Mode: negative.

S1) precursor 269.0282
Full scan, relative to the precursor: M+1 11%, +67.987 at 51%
++++ [> 60 %]: 201.0416 [C8H9O6- (CHNaO2 lost)]. +++ [25–60 %]: 70.9118	111.0084 [C5H3O3-]	138.0444	230.8012.
What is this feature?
Best ion formula, uncertain: C9H10NaO8-. Another ion of the same compound would help confirm this. (p = 0.85). RT 0.2 min. Energy setting: 30.

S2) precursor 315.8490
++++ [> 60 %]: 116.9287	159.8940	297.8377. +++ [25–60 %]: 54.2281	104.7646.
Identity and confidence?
Reads as inorganic or metal-containing ion. (p = 0.80). RT 0.2 min. Energy setting: 30.

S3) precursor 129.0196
++++ [> 60 %]: 59.0141 [C2H3O2- (C3H2O2 lost)]. +++ [25–60 %]: 68.9168	85.0664	129.0190 [C5H5O4- precursor].
Best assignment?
Ion C5H5O4-, likely [M-H]- of C5H6O4; structure open. (p = 0.79) The spectrum may be mixed. RT 0.2 min. Energy setting: 30.
Structure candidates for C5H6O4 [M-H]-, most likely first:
ethenyl 3-hydroxy-2-oxopropanoate, C=COC(=O)C(=O)CO, p=0.08
2-acetyloxyprop-2-enoic acid, C=C(OC(C)=O)C(=O)O, p=0.05
2H-pyran-2,4,6-triol, OC1=CC(O)OC(O)=C1, p=0.03
none of these, p=0.84

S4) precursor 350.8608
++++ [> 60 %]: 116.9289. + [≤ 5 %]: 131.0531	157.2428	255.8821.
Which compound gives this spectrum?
Reads as inorganic or metal-containing ion. A better scan would help confirm this. (p = 0.78). RT 0.2 min. Energy setting: 30.

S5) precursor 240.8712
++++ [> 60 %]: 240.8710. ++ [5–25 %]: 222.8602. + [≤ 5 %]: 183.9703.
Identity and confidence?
Reads as inorganic or metal-containing ion. A better scan would help confirm this. (p = 0.78). RT 0.2 min. Energy setting: 30.

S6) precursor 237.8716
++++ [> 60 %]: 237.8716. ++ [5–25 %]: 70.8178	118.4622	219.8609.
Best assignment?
Reads as inorganic or metal-containing ion. A better scan would help confirm this. (p = 0.78). RT 0.2 min. Energy setting: 30.

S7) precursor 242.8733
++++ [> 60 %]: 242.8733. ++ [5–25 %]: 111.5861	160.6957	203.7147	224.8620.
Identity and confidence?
Reads as inorganic or metal-containing ion. A better scan would help confirm this. (p = 0.78). RT 0.2 min. Energy setting: 30.

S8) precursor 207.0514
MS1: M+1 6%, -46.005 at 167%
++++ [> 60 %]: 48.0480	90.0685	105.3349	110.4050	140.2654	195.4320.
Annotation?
Ion formula C7H11O7-; adduct and structure open. A better scan would help confirm this. Much of the strong signal is not assigned to this ion. RT 0.2 min. Energy setting: 30.

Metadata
Organism or sample type: Thermus thermophilus
Acquired on: Thermo Orbitrap Exploris 120
Study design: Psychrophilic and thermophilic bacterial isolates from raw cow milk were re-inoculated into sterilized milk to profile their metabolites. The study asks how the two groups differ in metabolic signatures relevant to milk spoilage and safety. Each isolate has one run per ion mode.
Sample metadata: material: sterilized milk culture; group: thermophile; strain: isolate AR1; treatment: thermophilic isolate inoculated, 55 C for 48 hours; method: negative ion mode
Title: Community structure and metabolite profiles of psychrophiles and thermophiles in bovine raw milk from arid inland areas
